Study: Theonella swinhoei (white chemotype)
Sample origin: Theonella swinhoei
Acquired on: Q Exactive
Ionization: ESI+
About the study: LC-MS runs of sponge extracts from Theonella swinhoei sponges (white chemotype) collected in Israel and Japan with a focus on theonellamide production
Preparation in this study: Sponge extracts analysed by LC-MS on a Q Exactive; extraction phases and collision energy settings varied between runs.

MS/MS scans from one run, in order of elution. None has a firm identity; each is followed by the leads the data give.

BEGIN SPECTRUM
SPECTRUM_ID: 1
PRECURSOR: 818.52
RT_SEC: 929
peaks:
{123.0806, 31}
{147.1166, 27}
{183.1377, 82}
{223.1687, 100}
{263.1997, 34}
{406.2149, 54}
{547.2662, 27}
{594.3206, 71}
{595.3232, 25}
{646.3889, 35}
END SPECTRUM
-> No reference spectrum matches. No formula scored well.

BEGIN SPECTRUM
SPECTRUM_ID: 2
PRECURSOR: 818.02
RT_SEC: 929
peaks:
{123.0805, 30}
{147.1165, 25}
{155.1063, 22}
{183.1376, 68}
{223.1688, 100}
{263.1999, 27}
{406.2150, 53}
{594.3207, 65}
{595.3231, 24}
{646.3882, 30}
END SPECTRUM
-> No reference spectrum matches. No formula scored well.

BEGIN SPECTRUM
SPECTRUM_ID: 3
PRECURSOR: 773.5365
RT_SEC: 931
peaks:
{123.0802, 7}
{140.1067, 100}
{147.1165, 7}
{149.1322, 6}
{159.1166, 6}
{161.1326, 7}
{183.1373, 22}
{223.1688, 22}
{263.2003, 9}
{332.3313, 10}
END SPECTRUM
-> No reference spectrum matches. No formula scored well.

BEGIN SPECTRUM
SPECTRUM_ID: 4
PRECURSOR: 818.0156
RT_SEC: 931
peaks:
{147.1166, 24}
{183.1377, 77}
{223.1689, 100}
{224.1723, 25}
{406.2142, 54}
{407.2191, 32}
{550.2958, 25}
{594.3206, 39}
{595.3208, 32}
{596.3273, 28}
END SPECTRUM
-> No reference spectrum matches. No formula scored well.

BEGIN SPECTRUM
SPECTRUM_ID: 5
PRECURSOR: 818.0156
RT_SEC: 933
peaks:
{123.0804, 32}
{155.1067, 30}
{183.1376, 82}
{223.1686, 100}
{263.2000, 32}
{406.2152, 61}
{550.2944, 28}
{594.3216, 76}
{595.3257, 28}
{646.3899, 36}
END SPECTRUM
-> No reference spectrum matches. No formula scored well.

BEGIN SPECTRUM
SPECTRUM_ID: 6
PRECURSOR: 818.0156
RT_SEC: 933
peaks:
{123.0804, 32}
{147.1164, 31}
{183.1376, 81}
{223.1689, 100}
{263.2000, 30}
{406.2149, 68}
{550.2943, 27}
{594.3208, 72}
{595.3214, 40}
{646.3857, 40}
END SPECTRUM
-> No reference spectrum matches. No formula scored well.

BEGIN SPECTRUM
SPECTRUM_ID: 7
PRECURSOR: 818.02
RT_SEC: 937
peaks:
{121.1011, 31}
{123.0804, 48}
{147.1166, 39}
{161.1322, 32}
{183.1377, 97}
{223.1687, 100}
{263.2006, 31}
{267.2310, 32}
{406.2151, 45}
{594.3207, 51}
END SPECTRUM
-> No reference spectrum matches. No formula scored well.

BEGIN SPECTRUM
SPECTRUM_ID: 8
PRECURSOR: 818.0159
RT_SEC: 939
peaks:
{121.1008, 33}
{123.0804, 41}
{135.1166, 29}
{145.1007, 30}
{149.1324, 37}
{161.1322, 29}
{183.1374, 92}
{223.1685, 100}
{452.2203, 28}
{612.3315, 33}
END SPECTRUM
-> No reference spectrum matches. No formula scored well.

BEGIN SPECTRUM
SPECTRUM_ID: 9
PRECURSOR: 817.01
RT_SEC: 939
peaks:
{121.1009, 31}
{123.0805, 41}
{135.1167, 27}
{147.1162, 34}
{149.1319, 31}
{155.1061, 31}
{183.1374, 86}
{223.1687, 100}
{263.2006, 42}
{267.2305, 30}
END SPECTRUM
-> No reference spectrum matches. No formula scored well.

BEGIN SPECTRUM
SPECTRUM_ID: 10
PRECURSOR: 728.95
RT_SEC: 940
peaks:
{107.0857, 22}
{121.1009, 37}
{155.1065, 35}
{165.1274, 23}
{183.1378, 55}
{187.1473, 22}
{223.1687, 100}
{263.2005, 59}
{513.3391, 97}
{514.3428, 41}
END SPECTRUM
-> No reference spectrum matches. No formula scored well. Small ions: 107.0857 C8H11+.

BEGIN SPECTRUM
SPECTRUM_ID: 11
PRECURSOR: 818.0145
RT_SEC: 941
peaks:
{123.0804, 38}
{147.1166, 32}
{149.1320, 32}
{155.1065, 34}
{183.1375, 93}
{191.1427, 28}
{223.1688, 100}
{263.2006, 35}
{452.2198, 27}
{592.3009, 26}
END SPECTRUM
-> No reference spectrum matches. No formula scored well.

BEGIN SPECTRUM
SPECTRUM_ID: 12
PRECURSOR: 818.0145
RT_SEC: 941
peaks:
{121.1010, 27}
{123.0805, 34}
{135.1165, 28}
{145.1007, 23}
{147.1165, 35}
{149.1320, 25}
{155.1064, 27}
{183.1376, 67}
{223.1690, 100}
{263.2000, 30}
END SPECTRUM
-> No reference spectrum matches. No formula scored well.

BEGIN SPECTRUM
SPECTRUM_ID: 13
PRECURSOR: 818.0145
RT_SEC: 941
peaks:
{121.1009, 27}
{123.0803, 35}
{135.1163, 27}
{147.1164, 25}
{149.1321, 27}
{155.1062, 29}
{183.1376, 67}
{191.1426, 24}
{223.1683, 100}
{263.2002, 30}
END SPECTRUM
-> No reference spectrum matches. No formula scored well.

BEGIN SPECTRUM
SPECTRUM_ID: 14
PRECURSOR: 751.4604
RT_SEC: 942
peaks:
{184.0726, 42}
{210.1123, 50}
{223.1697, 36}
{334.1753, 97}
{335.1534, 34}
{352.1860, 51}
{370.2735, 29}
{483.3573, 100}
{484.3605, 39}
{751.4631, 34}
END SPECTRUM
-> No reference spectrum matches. No formula scored well.

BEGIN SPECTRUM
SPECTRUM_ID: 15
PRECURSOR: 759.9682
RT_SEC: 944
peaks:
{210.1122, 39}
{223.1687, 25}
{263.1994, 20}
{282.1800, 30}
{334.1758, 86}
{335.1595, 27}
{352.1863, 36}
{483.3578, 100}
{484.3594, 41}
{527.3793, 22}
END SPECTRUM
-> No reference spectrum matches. No formula scored well.

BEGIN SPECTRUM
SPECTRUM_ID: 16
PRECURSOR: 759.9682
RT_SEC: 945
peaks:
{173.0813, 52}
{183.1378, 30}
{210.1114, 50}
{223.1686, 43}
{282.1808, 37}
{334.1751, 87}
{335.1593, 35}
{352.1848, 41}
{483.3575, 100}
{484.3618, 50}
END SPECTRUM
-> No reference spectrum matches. No formula scored well.

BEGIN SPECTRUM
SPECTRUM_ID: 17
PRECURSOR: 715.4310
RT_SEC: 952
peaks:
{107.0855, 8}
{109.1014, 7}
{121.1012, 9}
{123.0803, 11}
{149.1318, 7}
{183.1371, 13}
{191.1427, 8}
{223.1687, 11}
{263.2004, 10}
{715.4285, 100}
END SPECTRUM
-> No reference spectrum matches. No formula scored well. Small ions: 109.1014 C8H13+, 107.0855 C8H11+.

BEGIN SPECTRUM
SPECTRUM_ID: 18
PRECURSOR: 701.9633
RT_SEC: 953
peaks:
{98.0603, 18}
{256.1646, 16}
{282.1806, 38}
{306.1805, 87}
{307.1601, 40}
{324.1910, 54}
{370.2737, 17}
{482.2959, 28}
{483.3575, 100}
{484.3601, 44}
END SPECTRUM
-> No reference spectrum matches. No formula scored well. Small ions: 98.0603 C5H8NO+.

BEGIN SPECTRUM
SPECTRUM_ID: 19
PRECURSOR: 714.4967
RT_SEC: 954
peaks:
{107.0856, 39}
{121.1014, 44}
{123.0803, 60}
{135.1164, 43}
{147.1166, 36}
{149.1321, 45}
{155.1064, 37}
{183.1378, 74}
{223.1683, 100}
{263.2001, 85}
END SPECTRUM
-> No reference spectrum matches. No formula scored well. Small ions: 107.0856 C8H11+.

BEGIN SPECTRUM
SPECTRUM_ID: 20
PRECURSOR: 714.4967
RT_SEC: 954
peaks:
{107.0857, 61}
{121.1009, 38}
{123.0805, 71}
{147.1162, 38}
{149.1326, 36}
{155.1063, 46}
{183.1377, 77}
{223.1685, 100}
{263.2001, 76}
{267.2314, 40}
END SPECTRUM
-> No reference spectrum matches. No formula scored well. Small ions: 107.0857 C8H11+.

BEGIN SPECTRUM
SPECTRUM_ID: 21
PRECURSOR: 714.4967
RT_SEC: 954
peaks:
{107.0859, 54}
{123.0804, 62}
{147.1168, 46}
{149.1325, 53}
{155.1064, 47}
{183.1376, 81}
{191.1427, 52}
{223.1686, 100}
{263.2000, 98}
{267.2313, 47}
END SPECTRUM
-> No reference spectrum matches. No formula scored well. Small ions: 107.0859 C8H11+.

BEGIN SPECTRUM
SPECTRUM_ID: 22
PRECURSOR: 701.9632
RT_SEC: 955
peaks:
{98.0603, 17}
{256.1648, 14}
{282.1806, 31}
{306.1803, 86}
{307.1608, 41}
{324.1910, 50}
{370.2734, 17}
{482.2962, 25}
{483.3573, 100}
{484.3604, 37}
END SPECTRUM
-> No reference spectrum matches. No formula scored well. Small ions: 98.0603 C5H8NO+.

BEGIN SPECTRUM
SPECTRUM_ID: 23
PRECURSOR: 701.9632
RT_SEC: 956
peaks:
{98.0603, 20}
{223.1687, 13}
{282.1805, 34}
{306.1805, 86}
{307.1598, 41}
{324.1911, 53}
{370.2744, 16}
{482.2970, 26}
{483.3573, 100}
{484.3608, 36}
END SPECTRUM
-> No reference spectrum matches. No formula scored well. Small ions: 98.0603 C5H8NO+.

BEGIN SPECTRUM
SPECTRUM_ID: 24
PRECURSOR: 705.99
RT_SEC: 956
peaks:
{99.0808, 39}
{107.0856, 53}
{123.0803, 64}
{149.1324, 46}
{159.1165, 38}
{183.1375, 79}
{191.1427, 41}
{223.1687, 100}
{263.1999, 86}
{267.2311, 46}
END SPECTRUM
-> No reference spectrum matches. No formula scored well. Small ions: 107.0856 C8H11+, 99.0808 C6H11O+.

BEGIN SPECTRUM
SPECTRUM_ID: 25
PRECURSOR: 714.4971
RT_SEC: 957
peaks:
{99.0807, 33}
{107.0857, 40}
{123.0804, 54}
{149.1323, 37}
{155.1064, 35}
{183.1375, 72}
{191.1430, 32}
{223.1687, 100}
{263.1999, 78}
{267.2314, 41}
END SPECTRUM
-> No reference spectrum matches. No formula scored well. Small ions: 107.0857 C8H11+, 99.0807 C6H11O+.

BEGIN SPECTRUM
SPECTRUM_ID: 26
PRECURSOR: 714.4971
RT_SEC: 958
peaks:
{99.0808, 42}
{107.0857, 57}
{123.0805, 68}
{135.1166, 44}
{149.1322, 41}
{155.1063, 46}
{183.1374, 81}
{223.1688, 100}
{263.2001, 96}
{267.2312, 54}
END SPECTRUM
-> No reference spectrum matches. No formula scored well. Small ions: 107.0857 C8H11+, 99.0808 C6H11O+.

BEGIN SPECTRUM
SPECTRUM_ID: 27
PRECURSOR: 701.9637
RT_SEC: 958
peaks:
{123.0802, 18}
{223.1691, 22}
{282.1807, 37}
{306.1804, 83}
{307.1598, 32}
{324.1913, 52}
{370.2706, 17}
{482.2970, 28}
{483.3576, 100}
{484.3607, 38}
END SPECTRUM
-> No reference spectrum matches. No formula scored well.

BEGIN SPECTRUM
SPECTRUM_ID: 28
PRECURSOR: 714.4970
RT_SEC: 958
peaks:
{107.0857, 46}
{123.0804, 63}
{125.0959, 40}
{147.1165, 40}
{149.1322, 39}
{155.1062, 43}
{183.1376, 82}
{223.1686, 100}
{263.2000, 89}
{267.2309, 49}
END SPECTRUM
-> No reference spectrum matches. No formula scored well. Small ions: 107.0857 C8H11+.

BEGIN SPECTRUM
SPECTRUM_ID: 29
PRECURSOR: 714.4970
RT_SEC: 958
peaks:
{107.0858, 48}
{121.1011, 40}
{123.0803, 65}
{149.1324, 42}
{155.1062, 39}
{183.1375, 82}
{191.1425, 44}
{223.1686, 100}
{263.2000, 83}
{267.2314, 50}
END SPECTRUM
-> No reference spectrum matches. No formula scored well. Small ions: 107.0858 C8H11+.

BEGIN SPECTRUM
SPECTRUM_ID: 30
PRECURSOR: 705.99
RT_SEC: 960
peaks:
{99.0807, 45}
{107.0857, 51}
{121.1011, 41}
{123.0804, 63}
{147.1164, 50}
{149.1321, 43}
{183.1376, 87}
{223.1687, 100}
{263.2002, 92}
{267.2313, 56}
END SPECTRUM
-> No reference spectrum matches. No formula scored well. Small ions: 107.0857 C8H11+, 99.0807 C6H11O+.

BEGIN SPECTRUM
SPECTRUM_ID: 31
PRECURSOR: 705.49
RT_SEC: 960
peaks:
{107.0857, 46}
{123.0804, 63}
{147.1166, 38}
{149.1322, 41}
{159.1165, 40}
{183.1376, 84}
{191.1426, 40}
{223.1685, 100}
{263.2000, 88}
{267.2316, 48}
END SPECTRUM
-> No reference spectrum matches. No formula scored well. Small ions: 107.0857 C8H11+.

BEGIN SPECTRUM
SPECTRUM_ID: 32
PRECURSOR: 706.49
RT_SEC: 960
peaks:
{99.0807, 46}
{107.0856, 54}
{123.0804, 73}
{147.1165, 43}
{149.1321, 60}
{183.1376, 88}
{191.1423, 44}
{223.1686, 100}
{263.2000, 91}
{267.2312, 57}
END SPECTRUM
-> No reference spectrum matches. No formula scored well. Small ions: 107.0856 C8H11+, 99.0807 C6H11O+.

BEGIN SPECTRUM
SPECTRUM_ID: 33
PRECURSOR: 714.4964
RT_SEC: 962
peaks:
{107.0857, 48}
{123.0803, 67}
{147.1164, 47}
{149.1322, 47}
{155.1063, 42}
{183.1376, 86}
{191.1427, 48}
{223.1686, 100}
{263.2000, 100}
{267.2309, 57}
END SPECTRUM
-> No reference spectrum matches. No formula scored well. Small ions: 107.0857 C8H11+.

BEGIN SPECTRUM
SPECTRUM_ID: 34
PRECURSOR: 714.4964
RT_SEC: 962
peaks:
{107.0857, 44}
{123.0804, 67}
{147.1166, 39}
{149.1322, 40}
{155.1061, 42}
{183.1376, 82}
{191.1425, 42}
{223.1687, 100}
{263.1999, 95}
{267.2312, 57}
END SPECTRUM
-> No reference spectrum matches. No formula scored well. Small ions: 107.0857 C8H11+.
